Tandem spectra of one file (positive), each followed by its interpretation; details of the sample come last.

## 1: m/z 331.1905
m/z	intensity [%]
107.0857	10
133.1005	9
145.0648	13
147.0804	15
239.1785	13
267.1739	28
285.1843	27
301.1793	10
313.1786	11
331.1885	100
Losses from the precursor: CH2O to 301.1793, CH2O2 to 285.1843, CH2O2 + H2O to 267.1739. Fragments with one fitting formula: 107.0857 C8H11+. Elutes at 3.5 min.

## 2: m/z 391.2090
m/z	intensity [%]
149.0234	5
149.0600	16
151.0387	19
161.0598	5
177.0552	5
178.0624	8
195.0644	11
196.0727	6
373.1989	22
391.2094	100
Best ion formula, uncertain: C20H32NaO6+. Elutes at 3.5 min.
Assigned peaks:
  391.2094 = precursor
  373.1989 = C20H30NaO5+ (H2O lost)
  196.0727 = C10H12O4+•
  178.0624 = C10H10O3+•
  177.0552 = C10H9O3+
  161.0598 = C10H9O2+
  151.0387 = C8H7O3+
  149.0600 = C9H9O2+
  149.0234 = C8H5O3+

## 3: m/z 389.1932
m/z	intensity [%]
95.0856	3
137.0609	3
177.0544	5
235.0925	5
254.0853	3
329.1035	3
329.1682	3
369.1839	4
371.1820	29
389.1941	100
Composition C20H30NaO6+; not identified further. Elutes at 3.5 min.

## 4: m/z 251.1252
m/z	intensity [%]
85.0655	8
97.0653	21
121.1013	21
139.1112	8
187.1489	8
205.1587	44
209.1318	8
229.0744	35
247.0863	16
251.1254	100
Best ion formula, uncertain: C12H20NaO4+. This spectrum alone may not be enough to confirm it. Elutes at 3.5 min.

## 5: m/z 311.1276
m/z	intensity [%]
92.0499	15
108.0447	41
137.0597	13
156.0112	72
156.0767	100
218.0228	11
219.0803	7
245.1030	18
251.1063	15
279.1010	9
Composition C19H19O4+; not identified further. A better scan would help confirm this. Elutes at 3.6 min.

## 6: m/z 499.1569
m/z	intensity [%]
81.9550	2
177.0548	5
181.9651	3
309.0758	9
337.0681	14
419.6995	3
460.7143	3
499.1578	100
Best ion formula, uncertain: C24H28NaO10+. Elutes at 3.6 min.
Assigned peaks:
  499.1578 = precursor
  337.0681 = C17H14NaO6+
  309.0758 = C18H13O5+
  177.0548 = C10H9O3+

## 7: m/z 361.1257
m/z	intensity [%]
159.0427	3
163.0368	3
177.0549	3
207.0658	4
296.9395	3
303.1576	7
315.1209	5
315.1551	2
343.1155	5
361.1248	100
Best ion formula, uncertain: C17H22NaO7+. Elutes at 3.6 min.
Assigned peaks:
  361.1248 = precursor
  343.1155 = C17H20NaO6+ (H2O lost)
  315.1209 = C16H20NaO5+ (CH2O2 lost)
  207.0658 = C11H11O4+
  177.0549 = C10H9O3+
  163.0368 = C7H8NaO3+
  159.0427 = C8H8NaO2+

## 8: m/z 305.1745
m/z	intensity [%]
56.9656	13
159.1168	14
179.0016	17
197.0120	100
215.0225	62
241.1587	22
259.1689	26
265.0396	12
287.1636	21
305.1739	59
Composition C18H25O4+; not identified further. Elutes at 3.6 min.

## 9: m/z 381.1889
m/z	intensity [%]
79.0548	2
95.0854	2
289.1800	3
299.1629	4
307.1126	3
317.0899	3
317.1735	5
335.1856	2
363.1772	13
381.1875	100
Best ion formula, uncertain: C18H30NaO7+. Elutes at 3.7 min.
Assigned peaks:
  381.1875 = precursor
  363.1772 = C18H28NaO6+ (H2O lost)
  317.1735 = C17H26NaO4+ (CH2O2 + H2O lost)
  289.1800 = C18H25O3+ (H5NaO4 lost)
  95.0854 = C7H11+
  79.0548 = C6H7+

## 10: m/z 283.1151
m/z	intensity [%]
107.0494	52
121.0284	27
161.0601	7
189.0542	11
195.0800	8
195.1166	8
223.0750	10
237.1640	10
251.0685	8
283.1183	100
Fragments with one fitting formula: 107.0494 C7H7O+. Ranked ion formulas (unconfirmed): C12H20NaO6+ (score 0.12, explains 58%). Elutes at 3.8 min.

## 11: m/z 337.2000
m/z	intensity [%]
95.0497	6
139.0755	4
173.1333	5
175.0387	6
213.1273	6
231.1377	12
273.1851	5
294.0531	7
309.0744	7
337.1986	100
Losses from the precursor: CH2O2 + H2O to 273.1851. Fragments with one fitting formula: 173.1333 C13H17+, 95.0497 C6H7O+. Elutes at 3.9 min.

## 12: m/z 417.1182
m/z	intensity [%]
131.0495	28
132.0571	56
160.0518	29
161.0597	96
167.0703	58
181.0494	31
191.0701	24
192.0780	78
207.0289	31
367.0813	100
Tentatively Cleomiscosin C, COc1cc(C2Oc3c(OC)cc4ccc(=O)oc4c3OC2CO)cc(OC)c1O or a related isomer (C21H20O9, [M+H]+). Class: Coumarinolignans. Elutes at 3.9 min.
Chance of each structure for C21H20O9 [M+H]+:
  Cleomiscosin C, COc1cc(C2Oc3c(OC)cc4ccc(=O)oc4c3OC2CO)cc(OC)c1O (23%)
  Clemiscosin D, COc1cc(C2Oc3c(c(OC)cc4ccc(=O)oc34)OC2CO)cc(OC)c1O (10%)
  Aleuritin, COc1cc(C2Oc3c(OC)cc4oc(=O)ccc4c3OC2CO)cc(OC)c1O (4%)
  other (63%)
Assigned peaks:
  367.0813 = C20H15O7+ (CH6O2 lost)
  207.0289 = C10H7O5+
  192.0780 = C11H12O3+•
  191.0701 = C11H11O3+
  181.0494 = C9H9O4+
  167.0703 = C9H11O3+
  161.0597 = C10H9O2+
  160.0518 = C10H8O2+•
  132.0571 = C9H8O+•
  131.0495 = C9H7O+

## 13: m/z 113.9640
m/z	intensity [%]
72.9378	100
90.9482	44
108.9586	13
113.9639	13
Likely iron adduct ion: FeC2H4NO+. Elutes at 3.9 min.

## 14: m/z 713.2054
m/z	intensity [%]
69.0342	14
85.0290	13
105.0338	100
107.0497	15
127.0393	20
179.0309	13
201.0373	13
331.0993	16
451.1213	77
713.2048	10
Fragments with one fitting formula: 127.0393 C6H7O3+, 107.0497 C7H7O+, 85.0290 C4H5O2+. Elutes at 3.9 min.

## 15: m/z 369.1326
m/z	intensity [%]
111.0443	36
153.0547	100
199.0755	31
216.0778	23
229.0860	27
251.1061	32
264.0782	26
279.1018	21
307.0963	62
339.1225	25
Ion C21H21O6+, likely [M+H]+ of C21H20O6; structure open. Elutes at 3.9 min.
Assigned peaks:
  339.1225 = C20H19O5+ (CH2O lost)
  307.0963 = C19H15O4+ (C2H6O2 lost)
  279.1018 = C18H15O3+ (C3H6O3 lost)
  264.0782 = C17H12O3+•
  251.1061 = C17H15O2+
  229.0860 = C14H13O3+
  216.0778 = C13H12O3+•
  199.0755 = C13H11O2+
  153.0547 = C8H9O3+
  111.0443 = C6H7O2+

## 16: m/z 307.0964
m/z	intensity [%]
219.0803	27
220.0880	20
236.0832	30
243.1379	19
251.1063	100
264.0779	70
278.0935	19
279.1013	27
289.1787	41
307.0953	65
Best ion formula, uncertain: C19H15O4+. Elutes at 3.9 min.
Assigned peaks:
  307.0953 = precursor
  279.1013 = C18H15O3+ (CO lost)
  278.0935 = C18H14O3+•
  264.0779 = C17H12O3+•
  251.1063 = C17H15O2+ (C2O2 lost)
  236.0832 = C16H12O2+•
  220.0880 = C16H12O+•
  219.0803 = C16H11O+ (C3H4O3 lost)

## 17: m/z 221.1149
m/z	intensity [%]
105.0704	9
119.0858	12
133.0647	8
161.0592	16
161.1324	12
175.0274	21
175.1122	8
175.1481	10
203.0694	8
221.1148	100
Best ion formula, uncertain: C11H18NaO3+. This spectrum alone may not be enough to confirm it. Elutes at 3.9 min.

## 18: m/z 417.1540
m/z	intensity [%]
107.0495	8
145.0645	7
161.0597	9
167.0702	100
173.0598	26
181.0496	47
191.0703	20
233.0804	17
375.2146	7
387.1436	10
[M+H-H2O]+ of C22H26O9; best candidate, uncertain: Ciwujiatone, COc1cc(C(=O)C2COC(c3cc(OC)c(O)c(OC)c3)C2CO)cc(OC)c1O. Class: Furanoid lignans. Elutes at 3.9 min.
Chance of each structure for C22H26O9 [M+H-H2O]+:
  Ciwujiatone, COc1cc(C(=O)C2COC(c3cc(OC)c(O)c(OC)c3)C2CO)cc(OC)c1O (57%)
  COc1cc(C2OCC3C2COC3(O)c2cc(OC)c(O)c(OC)c2)cc(OC)c1O (in silico) (3%)
  other (40%)
Assigned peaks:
  387.1436 = C21H23O7+ (CH2O lost)
  233.0804 = C13H13O4+
  191.0703 = C11H11O3+
  181.0496 = C9H9O4+
  173.0598 = C11H9O2+
  167.0702 = C9H11O3+
  161.0597 = C10H9O2+
  145.0645 = C10H9O+
  107.0495 = C7H7O+

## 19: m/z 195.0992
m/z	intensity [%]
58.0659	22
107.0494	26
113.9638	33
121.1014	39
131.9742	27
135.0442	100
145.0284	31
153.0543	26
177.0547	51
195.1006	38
Best ion formula, uncertain: C9H16NaO3+. This spectrum alone may not be enough to confirm it. Elutes at 3.9 min.

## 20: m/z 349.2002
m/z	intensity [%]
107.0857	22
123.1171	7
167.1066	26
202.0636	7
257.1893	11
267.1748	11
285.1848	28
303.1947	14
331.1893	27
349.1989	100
Losses from the precursor: H2O to 331.1893, CH2O2 to 303.1947, CH2O2 + H2O to 285.1848. Fragments with one fitting formula: 123.1171 C9H15+, 107.0857 C8H11+. Elutes at 3.9 min.

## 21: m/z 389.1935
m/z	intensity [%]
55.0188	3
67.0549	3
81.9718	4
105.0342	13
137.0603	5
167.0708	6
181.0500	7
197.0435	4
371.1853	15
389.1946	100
Best ion formula, uncertain: C20H30NaO6+. Elutes at 4.0 min.
Assigned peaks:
  389.1946 = precursor
  181.0500 = C9H9O4+
  167.0708 = C9H11O3+
  137.0603 = C8H9O2+
  105.0342 = C7H5O+
  67.0549 = C5H7+
  55.0188 = C3H3O+

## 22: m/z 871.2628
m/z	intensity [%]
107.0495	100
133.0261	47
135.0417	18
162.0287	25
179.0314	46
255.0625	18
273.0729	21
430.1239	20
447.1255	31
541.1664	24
Best ion formula, uncertain: C40H48NaO20+. Elutes at 4.0 min.
Assigned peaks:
  447.1255 = C20H24NaO10+
  430.1239 = C20H23NaO9+•
  273.0729 = C13H14NaO5+
  255.0625 = C13H12NaO4+
  179.0314 = C7H8NaO4+
  162.0287 = C7H7NaO3+•
  135.0417 = C6H8NaO2+
  133.0261 = C6H6NaO2+
  107.0495 = C7H7O+

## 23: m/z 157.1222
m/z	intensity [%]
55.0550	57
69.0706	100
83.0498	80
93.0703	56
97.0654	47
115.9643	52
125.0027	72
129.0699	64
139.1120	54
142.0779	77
Ion C9H17O2+, likely [M+H]+ of C9H16O2; structure open. Elutes at 4.1 min.
Assigned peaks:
  139.1120 = C9H15O+ (H2O lost)
  97.0654 = C6H9O+ (C3H8O lost)
  93.0703 = C7H9+ (C2H8O2 lost)
  83.0498 = C5H7O+ (C4H10O lost)
  69.0706 = C5H9+ (C4H8O2 lost)
  55.0550 = C4H7+

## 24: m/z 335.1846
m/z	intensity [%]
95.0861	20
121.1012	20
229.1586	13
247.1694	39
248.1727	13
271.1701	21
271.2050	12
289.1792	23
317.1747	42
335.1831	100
Losses from the precursor: H2O to 317.1747, CH2O2 to 289.1792, CH2O2 + H2O to 271.1701. Fragments with one fitting formula: 121.1012 C9H13+, 95.0861 C7H11+. Elutes at 4.1 min.

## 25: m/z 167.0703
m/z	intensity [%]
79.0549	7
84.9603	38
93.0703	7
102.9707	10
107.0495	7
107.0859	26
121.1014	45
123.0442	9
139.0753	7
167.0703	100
Composition C9H11O3+; not identified further. Elutes at 4.1 min.

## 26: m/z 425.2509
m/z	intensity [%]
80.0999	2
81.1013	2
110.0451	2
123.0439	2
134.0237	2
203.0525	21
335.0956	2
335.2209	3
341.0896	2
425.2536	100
Best ion formula, uncertain: C21H38NaO7+. Elutes at 4.2 min.
Chance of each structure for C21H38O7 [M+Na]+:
  CC(C)(O)C1CCC2(C)CCCC(C)(OC3OC(CO)C(O)C(O)C3O)C2C1 (13%)
  CC(C)=CCCC(C)(OC1OC(CO)C(O)C(O)C1O)C1CCC(C)(O)C1C (8%)
  other (79%)
Assigned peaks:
  425.2536 = precursor
  335.2209 = C18H32NaO4+ (C3H6O3 lost)
  203.0525 = C6H12NaO6+
  123.0439 = C7H7O2+

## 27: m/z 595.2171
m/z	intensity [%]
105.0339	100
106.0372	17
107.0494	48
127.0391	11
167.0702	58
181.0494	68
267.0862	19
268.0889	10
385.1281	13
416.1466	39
Fragments with one fitting formula: 127.0391 C6H7O3+, 107.0494 C7H7O+. Elutes at 4.2 min.

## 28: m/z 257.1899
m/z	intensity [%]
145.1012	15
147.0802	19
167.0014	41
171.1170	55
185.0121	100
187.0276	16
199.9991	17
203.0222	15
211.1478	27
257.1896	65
Composition C18H25O+; not identified further. Elutes at 4.2 min.

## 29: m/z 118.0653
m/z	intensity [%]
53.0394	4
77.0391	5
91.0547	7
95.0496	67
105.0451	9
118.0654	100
Best ion formula, uncertain: C8H8N+. Elutes at 4.2 min.

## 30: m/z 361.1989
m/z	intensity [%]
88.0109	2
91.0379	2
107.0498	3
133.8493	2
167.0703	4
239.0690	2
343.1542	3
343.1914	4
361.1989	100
Best ion formula, uncertain: C19H30NaO5+. Another ion of the same compound would help confirm this. Elutes at 4.3 min.

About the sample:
Acquired on: Q Exactive
Study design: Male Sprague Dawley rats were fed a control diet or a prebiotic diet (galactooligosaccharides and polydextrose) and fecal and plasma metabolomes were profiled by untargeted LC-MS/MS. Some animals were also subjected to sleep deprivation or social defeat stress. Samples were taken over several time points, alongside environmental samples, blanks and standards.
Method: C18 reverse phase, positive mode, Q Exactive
Run type: blank
Project: ONR Primary - Stool and Plasma
